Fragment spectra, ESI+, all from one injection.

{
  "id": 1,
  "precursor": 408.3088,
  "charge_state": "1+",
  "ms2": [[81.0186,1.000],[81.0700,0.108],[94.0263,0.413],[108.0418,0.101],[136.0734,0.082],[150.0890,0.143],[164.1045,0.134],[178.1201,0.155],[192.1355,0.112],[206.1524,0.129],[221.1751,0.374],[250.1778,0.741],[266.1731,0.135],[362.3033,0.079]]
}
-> Fragments with one fitting formula: 81.0700 C6H9+. No formula scored well. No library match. It comes off at 9.8 min.

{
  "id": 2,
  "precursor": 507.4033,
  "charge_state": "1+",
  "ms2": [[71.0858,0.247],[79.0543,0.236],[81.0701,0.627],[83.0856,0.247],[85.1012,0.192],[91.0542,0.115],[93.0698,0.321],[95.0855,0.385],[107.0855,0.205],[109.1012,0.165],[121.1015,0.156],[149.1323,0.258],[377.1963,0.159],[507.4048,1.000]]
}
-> Ion formula probably C31H55O5+. It comes off at 9.2 min.
Peak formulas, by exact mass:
- 507.4048 C31H55O5+ precursor
- 149.1323 C11H17+
- 109.1012 C8H13+
- 107.0855 C8H11+
- 95.0855 C7H11+
- 93.0698 C7H9+
- 91.0542 C7H7+
- 85.1012 C6H13+
- 83.0856 C6H11+
- 81.0701 C6H9+
- 79.0543 C6H7+
- 71.0858 C5H11+

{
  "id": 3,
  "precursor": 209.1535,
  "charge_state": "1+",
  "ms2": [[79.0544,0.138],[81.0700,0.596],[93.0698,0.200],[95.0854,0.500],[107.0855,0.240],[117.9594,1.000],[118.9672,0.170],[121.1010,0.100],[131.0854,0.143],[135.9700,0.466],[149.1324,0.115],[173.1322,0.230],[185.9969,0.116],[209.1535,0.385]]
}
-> The ion is C13H21O2+. It comes off at 9.6 min.
Peak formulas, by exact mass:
- 209.1535 C13H21O2+ precursor
- 173.1322 C13H17+ (2 H2O lost)
- 149.1324 C11H17+ (C2H4O2 lost)
- 131.0854 C10H11+ (C3H10O2 lost)
- 107.0855 C8H11+
- 95.0854 C7H11+
- 93.0698 C7H9+
- 81.0700 C6H9+
- 79.0544 C6H7+

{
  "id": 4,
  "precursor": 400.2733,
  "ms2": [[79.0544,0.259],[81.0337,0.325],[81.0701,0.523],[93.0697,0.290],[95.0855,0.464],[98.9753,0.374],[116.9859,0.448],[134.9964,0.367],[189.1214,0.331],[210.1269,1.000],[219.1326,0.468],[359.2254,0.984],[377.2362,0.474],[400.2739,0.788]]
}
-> Fragments with one fitting formula: 95.0855 C7H11+, 93.0697 C7H9+, 81.0701 C6H9+, 81.0337 C5H5O+, 79.0544 C6H7+. No formula scored well. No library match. It comes off at 9.0 min.

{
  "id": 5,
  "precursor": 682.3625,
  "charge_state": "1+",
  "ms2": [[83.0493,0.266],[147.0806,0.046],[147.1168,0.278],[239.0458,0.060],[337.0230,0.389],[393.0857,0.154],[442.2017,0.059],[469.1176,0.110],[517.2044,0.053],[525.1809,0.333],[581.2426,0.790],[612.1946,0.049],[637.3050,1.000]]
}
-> Precursor loses C2H7N to 637.3050. Fragments with one fitting formula: 83.0493 C5H7O+. No formula scored well. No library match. It comes off at 9.4 min.

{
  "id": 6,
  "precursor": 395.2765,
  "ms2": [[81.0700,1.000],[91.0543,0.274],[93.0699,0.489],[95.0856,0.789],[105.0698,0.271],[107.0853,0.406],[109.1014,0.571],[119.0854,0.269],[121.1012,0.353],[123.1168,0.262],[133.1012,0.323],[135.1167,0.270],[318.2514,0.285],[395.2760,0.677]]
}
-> Fragments with one fitting formula: 119.0854 C9H11+, 109.1014 C8H13+, 107.0853 C8H11+, 105.0698 C8H9+, 95.0856 C7H11+, 93.0699 C7H9+, 91.0543 C7H7+, 81.0700 C6H9+. Formula candidates: C21H40NaO5+ (87% of fragment height). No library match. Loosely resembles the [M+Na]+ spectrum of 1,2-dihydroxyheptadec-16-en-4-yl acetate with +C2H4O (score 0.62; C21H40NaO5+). It comes off at 9.3 min.

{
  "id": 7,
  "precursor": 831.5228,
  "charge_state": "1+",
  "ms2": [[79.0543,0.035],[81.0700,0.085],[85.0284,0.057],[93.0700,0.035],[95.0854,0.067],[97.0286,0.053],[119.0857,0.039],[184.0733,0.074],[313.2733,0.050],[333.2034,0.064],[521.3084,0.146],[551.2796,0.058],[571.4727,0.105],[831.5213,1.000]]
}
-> Fragments with one fitting formula: 119.0857 C9H11+, 97.0286 C5H5O2+, 95.0854 C7H11+, 93.0700 C7H9+, 85.0284 C4H5O2+, 81.0700 C6H9+, 79.0543 C6H7+. No formula scored well. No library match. It comes off at 9.9 min.

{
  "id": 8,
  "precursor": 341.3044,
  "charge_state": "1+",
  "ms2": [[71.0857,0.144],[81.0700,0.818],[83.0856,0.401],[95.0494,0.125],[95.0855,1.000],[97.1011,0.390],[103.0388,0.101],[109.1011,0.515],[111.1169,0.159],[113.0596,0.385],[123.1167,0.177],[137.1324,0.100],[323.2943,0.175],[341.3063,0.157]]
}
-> Probably MG 18:0, C21H42O4, as [M+H-H2O]+. It comes off at 9.4 min.
Peak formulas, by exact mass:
- 341.3063 C21H41O3+ precursor
- 323.2943 C21H39O2+ (H2O lost)
- 137.1324 C10H17+
- 113.0596 C6H9O2+
- 111.1169 C8H15+
- 109.1011 C8H13+
- 103.0388 C4H7O3+
- 97.1011 C7H13+
- 95.0855 C7H11+
- 95.0494 C6H7O+
- 83.0856 C6H11+
- 81.0700 C6H9+
- 71.0857 C5H11+

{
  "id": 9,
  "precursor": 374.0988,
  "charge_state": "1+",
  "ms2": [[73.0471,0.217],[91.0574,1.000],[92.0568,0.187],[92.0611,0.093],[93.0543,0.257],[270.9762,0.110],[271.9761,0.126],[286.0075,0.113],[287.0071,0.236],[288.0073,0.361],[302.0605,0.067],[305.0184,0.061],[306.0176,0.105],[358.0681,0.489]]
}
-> Fragments with one fitting formula: 93.0543 C3H9O3+. No formula scored well. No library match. It comes off at 9.7 min.

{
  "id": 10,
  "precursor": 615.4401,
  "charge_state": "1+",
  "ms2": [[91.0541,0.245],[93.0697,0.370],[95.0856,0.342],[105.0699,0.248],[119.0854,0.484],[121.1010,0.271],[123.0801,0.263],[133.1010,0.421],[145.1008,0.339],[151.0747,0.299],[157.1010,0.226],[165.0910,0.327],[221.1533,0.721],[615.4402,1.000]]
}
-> Ion formula probably C41H59O4+. It comes off at 9.6 min.
Peak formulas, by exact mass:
- 615.4402 C41H59O4+ precursor
- 221.1533 C14H21O2+
- 165.0910 C10H13O2+
- 157.1010 C12H13+
- 151.0747 C9H11O2+
- 145.1008 C11H13+
- 123.0801 C8H11O+
- 119.0854 C9H11+
- 105.0699 C8H9+
- 95.0856 C7H11+
- 93.0697 C7H9+
- 91.0541 C7H7+

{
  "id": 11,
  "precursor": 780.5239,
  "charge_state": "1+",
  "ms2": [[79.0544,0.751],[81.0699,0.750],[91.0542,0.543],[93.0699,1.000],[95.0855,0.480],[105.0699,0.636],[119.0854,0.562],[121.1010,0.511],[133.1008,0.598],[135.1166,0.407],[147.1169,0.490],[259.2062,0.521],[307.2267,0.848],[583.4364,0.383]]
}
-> Fragments with one fitting formula: 119.0854 C9H11+, 105.0699 C8H9+, 95.0855 C7H11+, 93.0699 C7H9+, 91.0542 C7H7+, 81.0699 C6H9+, 79.0544 C6H7+. No formula scored well. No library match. It comes off at 9.1 min.

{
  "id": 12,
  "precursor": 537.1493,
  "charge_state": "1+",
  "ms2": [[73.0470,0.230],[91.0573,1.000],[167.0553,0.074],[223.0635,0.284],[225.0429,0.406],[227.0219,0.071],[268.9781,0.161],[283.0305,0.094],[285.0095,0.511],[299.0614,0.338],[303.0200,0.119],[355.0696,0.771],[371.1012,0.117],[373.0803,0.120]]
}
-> Reads as siloxane background ion. It comes off at 9.7 min.

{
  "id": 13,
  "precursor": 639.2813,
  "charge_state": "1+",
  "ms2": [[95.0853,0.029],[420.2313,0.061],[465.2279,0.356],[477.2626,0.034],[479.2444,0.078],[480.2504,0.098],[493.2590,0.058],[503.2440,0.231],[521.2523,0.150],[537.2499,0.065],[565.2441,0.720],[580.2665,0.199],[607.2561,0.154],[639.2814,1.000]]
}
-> Ion formula probably C36H39N4O7+. It comes off at 9.9 min.
Peak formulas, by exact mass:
- 639.2814 C36H39N4O7+ precursor
- 607.2561 C35H35N4O6+ (CH4O lost)
- 580.2665 C34H36N4O5+•
- 565.2441 C33H33N4O5+ (C3H6O2 lost)
- 537.2499 C32H33N4O4+
- 479.2444 C30H31N4O2+
- 420.2313 C30H30NO+

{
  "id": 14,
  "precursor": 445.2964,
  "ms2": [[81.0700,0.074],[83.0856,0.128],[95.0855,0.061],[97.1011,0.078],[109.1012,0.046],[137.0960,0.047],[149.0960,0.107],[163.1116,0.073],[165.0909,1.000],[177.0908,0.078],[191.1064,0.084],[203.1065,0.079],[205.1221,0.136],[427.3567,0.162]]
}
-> Fragments with one fitting formula: 165.0909 C10H13O2+, 163.1116 C11H15O+, 149.0960 C10H13O+, 97.1011 C7H13+, 95.0855 C7H11+, 83.0856 C6H11+, 81.0700 C6H9+. No formula scored well. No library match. It comes off at 9.3 min.

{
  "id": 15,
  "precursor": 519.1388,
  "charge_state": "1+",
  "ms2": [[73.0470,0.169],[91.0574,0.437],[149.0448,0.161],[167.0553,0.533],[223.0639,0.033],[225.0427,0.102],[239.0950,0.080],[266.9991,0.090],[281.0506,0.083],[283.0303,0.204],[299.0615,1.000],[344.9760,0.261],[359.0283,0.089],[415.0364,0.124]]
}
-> Reads as siloxane background ion. It comes off at 9.7 min.

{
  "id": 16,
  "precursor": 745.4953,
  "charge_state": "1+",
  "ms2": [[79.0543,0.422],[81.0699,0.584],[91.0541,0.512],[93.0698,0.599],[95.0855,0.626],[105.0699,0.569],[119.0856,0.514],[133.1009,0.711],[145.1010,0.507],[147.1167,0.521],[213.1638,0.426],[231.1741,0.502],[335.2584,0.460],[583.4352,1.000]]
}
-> Fragments with one fitting formula: 145.1010 C11H13+, 119.0856 C9H11+, 105.0699 C8H9+, 95.0855 C7H11+, 93.0698 C7H9+, 91.0541 C7H7+, 81.0699 C6H9+, 79.0543 C6H7+. Formula candidates: C47H70O5P+ (96% of fragment height); C37H69N4O11+ (96% of fragment height). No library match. It comes off at 9.4 min.

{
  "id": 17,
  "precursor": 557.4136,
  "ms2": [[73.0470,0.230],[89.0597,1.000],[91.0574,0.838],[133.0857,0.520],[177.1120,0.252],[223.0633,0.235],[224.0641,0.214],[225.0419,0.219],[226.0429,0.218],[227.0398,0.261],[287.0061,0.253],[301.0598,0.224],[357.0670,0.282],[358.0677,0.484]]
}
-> Fragments with one fitting formula: 89.0597 C4H9O2+. No formula scored well. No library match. It comes off at 9.8 min.

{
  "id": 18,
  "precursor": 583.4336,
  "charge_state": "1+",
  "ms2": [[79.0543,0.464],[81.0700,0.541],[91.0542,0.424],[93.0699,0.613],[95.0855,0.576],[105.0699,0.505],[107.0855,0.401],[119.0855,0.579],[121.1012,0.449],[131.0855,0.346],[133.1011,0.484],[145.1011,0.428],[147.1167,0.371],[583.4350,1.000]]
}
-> Formula candidates: C37H59O5+ (100% of fragment height). If C37H59O5+: assigned ions: 145.1011 C11H13+, 131.0855 C10H11+, 119.0855 C9H11+, 107.0855 C8H11+, 105.0699 C8H9+, 95.0855 C7H11+, 93.0699 C7H9+, 91.0542 C7H7+, 81.0700 C6H9+, 79.0543 C6H7+. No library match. It comes off at 9.1 min.

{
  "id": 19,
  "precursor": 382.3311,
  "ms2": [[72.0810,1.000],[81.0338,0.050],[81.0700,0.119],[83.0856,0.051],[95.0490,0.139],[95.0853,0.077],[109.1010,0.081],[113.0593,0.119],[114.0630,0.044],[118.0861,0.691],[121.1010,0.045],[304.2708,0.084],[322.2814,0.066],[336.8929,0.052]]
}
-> Probably FA 18:1 amide of valine, C23H43NO3, as [M+H]+. It comes off at 9.5 min.
Peak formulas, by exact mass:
- 118.0861 C5H12NO2+
- 113.0593 C6H9O2+
- 109.1010 C8H13+
- 95.0853 C7H11+
- 95.0490 C6H7O+
- 83.0856 C6H11+
- 81.0700 C6H9+
- 81.0338 C5H5O+
- 72.0810 C4H10N+

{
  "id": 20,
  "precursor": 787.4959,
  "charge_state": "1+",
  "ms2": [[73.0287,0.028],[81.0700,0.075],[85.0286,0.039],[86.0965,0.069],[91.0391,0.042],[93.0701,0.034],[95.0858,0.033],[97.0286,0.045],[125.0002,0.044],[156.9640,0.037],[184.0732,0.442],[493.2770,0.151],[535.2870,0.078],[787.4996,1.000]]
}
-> Fragments with one fitting formula: 97.0286 C5H5O2+, 95.0858 C7H11+, 93.0701 C7H9+, 91.0391 C3H7O3+, 86.0965 C5H12N+, 85.0286 C4H5O2+, 81.0700 C6H9+, 73.0287 C3H5O2+. No formula scored well. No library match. It comes off at 9.9 min.

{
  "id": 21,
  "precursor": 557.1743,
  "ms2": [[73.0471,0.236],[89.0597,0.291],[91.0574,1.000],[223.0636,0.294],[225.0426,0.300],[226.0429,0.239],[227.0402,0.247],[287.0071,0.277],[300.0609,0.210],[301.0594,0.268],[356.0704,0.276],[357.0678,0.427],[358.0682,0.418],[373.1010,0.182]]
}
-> Fragments with one fitting formula: 89.0597 C4H9O2+. No formula scored well. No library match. It comes off at 9.7 min.

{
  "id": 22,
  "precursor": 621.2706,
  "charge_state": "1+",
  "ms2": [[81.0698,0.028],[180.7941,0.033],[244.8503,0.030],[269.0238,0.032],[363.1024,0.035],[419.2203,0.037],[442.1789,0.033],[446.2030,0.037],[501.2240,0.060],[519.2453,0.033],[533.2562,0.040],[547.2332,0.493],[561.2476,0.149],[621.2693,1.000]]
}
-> Ion formula probably C36H37N4O6+. It comes off at 9.6 min.
Peak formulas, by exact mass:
- 621.2693 C36H37N4O6+ precursor
- 561.2476 C34H33N4O4+ (C2H4O2 lost)
- 547.2332 C33H31N4O4+ (C3H6O2 lost)
- 501.2240 C29H31N3O5+•
- 442.1789 C31H24NO2+
- 419.2203 C27H31O4+
- 363.1024 C25H15O3+
- 81.0698 C6H9+

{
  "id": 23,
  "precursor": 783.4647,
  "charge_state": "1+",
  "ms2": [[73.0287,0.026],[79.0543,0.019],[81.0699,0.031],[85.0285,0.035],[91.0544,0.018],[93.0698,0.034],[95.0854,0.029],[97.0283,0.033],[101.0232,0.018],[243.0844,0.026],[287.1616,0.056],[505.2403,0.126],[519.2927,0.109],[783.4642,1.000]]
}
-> Ion formula probably C43H68NaO11+. It comes off at 9.6 min.
Peak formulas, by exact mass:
- 783.4642 C43H68NaO11+ precursor
- 519.2927 C27H44NaO8+
- 505.2403 C25H38NaO9+
- 287.1616 C16H24NaO3+
- 243.0844 C9H16NaO6+
- 101.0232 C4H5O3+
- 97.0283 C5H5O2+
- 95.0854 C7H11+
- 93.0698 C7H9+
- 91.0544 C7H7+
- 85.0285 C4H5O2+
- 81.0699 C6H9+
- 79.0543 C6H7+
- 73.0287 C3H5O2+

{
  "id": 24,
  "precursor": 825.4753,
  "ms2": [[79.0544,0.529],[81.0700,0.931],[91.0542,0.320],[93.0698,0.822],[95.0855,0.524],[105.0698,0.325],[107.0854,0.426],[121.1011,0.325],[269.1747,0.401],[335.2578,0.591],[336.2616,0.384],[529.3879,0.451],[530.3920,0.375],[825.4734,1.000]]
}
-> Fragments with one fitting formula: 107.0854 C8H11+, 105.0698 C8H9+, 95.0855 C7H11+, 93.0698 C7H9+, 91.0542 C7H7+, 81.0700 C6H9+, 79.0544 C6H7+. No formula scored well. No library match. It comes off at 9.3 min.

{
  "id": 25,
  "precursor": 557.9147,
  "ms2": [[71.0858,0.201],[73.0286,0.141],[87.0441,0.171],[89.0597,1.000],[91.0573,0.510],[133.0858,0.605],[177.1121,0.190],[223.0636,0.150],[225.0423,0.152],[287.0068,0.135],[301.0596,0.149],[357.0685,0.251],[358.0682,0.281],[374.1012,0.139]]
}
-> Fragments with one fitting formula: 89.0597 C4H9O2+, 87.0441 C4H7O2+, 73.0286 C3H5O2+, 71.0858 C5H11+. No formula scored well. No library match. It comes off at 9.8 min.

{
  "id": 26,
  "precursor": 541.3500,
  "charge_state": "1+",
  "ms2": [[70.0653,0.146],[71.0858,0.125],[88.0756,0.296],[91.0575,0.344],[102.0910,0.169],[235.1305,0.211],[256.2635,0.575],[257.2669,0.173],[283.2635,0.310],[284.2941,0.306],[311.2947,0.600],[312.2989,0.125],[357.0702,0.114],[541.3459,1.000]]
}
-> Fragments with one fitting formula: 102.0910 C5H12NO+, 88.0756 C4H10NO+, 71.0858 C5H11+, 70.0653 C4H8N+. No formula scored well. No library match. It comes off at 9.7 min.

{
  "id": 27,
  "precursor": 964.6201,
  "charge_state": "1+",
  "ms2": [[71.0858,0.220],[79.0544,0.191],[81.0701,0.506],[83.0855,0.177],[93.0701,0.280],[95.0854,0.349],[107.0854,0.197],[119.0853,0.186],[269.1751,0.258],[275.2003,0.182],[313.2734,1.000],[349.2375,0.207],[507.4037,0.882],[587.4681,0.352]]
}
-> Fragments with one fitting formula: 119.0853 C9H11+, 107.0854 C8H11+, 95.0854 C7H11+, 93.0701 C7H9+, 83.0855 C6H11+, 81.0701 C6H9+, 79.0544 C6H7+, 71.0858 C5H11+. No formula scored well. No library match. It comes off at 9.2 min.

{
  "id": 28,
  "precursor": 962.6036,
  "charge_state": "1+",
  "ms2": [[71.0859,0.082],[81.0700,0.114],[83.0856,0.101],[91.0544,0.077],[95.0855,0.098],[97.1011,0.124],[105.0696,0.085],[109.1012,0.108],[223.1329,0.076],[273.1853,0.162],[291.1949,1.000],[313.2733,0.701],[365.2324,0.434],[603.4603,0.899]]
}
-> Ion formula probably C49H88NO17+. It comes off at 9.8 min.
Peak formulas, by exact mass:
- 603.4603 C37H63O6+
- 365.2324 C21H33O5+
- 313.2733 C19H37O3+
- 291.1949 C18H27O3+
- 273.1853 C18H25O2+
- 223.1329 C13H19O3+
- 109.1012 C8H13+
- 105.0696 C8H9+
- 97.1011 C7H13+
- 95.0855 C7H11+
- 91.0544 C7H7+
- 83.0856 C6H11+
- 81.0700 C6H9+
- 71.0859 C5H11+

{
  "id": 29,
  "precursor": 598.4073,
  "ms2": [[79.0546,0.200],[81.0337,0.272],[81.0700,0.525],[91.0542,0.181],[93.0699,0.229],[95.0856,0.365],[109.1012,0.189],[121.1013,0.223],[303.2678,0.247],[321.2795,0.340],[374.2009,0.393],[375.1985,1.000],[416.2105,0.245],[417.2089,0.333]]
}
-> Fragments with one fitting formula: 109.1012 C8H13+, 95.0856 C7H11+, 93.0699 C7H9+, 91.0542 C7H7+, 81.0700 C6H9+, 81.0337 C5H5O+, 79.0546 C6H7+. No formula scored well. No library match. It comes off at 9.1 min.

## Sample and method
Organisms in the study include: Homo sapiens, Solanum lycopersicum
Instrument: Q Exactive
Study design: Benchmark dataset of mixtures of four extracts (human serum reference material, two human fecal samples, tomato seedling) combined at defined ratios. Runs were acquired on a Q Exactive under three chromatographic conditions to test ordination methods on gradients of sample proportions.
Group: mixture percent fecal 1_fecal 2_tomato_serum: 25_0_75_0
Extract: 70/30 methanol/water, SPE
Material: mixture of extracts
Method: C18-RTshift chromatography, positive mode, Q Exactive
Dataset: Gradient benchmark dataset for ordination methods (q-Orbitrap data only)
